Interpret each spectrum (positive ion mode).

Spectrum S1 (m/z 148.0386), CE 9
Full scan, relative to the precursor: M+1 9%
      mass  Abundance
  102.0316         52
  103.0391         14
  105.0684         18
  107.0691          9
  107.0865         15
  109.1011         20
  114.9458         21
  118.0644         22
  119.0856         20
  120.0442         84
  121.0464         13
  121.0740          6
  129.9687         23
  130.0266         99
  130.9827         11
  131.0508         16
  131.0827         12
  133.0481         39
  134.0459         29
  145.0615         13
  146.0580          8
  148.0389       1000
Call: C8H6NO2+; most likely C8H5NO2 as [M+H]+. No structure assigned. RT 2.6 min.

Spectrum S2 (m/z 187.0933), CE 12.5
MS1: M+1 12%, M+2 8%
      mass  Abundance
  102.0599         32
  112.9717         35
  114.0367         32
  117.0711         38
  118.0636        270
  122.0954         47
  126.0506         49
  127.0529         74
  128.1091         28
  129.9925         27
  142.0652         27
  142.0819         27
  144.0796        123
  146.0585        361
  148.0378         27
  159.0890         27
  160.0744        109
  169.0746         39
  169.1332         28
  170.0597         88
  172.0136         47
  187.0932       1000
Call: By mass alone: 122.0954 C8H12N+. RT 2.2 min.

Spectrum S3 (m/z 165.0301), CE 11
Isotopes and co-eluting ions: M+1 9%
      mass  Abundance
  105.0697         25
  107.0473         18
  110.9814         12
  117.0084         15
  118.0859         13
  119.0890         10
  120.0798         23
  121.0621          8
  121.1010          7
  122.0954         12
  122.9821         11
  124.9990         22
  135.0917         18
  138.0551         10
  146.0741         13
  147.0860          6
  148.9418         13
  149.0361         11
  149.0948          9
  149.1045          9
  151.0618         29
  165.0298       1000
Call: Not annotated. RT 2.9 min.

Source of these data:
Organism: Homo sapiens
Acquired on: Agilent 6550 QTOF
Sample metadata: clinical group: unexplained infertility; material: follicular fluid; method: RPLC positive mode; sample source: Follicular fluid; fertility status: UI
Data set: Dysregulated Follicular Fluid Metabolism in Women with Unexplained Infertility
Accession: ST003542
